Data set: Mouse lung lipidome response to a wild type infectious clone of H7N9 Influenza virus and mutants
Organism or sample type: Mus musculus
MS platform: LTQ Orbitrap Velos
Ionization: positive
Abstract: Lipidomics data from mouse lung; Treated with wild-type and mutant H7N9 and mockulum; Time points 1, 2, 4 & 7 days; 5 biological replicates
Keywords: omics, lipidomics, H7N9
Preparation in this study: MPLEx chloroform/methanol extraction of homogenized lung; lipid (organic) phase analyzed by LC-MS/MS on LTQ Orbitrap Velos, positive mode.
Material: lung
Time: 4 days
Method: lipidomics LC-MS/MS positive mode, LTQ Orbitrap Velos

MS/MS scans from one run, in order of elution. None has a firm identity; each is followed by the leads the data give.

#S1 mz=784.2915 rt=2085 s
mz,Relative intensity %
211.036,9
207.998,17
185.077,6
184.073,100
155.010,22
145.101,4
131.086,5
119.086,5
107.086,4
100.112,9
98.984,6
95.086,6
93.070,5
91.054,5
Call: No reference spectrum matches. No confident formula. Small ions: 119.086 C9H11+, 100.112 C6H14N+, 95.086 C7H11+, 93.070 C7H9+.

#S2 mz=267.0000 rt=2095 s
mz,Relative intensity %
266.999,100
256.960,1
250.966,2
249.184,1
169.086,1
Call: Likely inorganic or metal-containing ion. A better scan would help confirm this. (p = 0.78)

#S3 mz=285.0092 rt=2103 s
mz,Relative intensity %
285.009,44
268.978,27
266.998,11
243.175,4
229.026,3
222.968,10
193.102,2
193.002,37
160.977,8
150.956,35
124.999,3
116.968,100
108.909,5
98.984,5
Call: Likely inorganic or metal-containing ion. (p = 0.80)
